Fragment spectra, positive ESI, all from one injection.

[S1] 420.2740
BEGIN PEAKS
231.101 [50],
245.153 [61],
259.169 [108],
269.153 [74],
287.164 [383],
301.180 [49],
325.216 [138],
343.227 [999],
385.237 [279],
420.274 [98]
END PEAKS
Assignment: Ion C24H38NO5+, likely [M+NH4]+ of C24H34O5; structure open. Observed at 10.6 min.

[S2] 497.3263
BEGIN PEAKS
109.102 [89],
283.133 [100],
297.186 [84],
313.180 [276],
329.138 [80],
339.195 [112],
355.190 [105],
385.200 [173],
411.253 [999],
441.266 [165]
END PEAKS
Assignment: Ion formula C31H45O5+; adduct and structure open. Observed at 10.8 min.

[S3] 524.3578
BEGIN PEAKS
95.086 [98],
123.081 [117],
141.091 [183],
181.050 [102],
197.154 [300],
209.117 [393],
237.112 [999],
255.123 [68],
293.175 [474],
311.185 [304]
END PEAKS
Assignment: Ion C29H50NO7+, likely [M+NH4]+ of C29H46O7; structure open. Confidence 0.74. Observed at 10.9 min.
Peak assignments: m/z 255.123 C13H19O5+ | m/z 237.112 C13H17O4+ | m/z 209.117 C12H17O3+ | m/z 197.154 C12H21O2+ | m/z 181.050 C9H9O4+ | m/z 141.091 C8H13O2+ | m/z 95.086 C7H11+

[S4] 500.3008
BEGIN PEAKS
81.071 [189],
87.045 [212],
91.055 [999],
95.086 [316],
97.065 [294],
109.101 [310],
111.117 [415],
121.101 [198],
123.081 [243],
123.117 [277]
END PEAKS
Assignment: Ion C29H42NO6+, likely [M+NH4]+ of C29H38O6; structure open. Confidence 0.85. Observed at 10.9 min.
Peak assignments: m/z 123.117 C9H15+ | m/z 111.117 C8H15+ | m/z 109.101 C8H13+ | m/z 97.065 C6H9O+ | m/z 95.086 C7H11+ | m/z 91.055 C7H7+ | m/z 87.045 C4H7O2+ | m/z 81.071 C6H9+

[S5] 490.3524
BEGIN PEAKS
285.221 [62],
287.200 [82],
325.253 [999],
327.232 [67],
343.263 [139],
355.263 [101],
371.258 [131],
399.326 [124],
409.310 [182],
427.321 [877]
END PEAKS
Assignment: Ion formula C29H48NO5+; adduct and structure open. Confidence 0.93. Observed at 10.9 min.
Peak assignments: m/z 427.321 C28H43O3+ (loss of CH5NO2) | m/z 409.310 C28H41O2+ (loss of CH7NO3) | m/z 399.326 C27H43O2+ (loss of C2H5NO3) | m/z 371.258 C24H35O3+ | m/z 287.200 C19H27O2+

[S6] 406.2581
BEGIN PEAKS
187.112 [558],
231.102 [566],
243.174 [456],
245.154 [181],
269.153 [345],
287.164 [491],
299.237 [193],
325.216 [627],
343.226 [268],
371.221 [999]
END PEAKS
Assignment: Ion C23H36NO5+, likely [M+NH4]+ of C23H32O5; structure open. Observed at 10.5 min.

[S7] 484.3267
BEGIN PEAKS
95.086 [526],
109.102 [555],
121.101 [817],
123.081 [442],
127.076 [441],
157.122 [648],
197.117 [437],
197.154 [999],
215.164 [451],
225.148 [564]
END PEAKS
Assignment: Tentative composition C26H46NO7+. Confidence 0.89. Observed at 10.7 min.
Peak assignments: m/z 225.148 C13H21O3+ | m/z 197.154 C12H21O2+ | m/z 197.117 C11H17O3+ | m/z 157.122 C9H17O2+ | m/z 127.076 C7H11O2+ | m/z 109.102 C8H13+ | m/z 95.086 C7H11+

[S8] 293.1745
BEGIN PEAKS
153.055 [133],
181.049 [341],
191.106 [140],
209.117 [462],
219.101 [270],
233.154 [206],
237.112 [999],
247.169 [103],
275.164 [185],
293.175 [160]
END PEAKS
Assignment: Ion C17H25O4+, likely [M+H]+ of C17H24O4; structure open. Confidence 0.80. Observed at 10.7 min.
Peak assignments: m/z 293.175 C17H25O4+ (precursor) | m/z 275.164 C17H23O3+ (loss of H2O) | m/z 237.112 C13H17O4+ (loss of C4H8) | m/z 233.154 C15H21O2+ (loss of C2H4O2) | m/z 219.101 C13H15O3+ (loss of C4H10O) | m/z 209.117 C12H17O3+ (loss of C5H8O) | m/z 191.106 C12H15O2+ | m/z 181.049 C9H9O4+ | m/z 153.055 C8H9O3+

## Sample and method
Instrument: Q Exactive
Run details: method: positive mode; run type: blank
Dataset: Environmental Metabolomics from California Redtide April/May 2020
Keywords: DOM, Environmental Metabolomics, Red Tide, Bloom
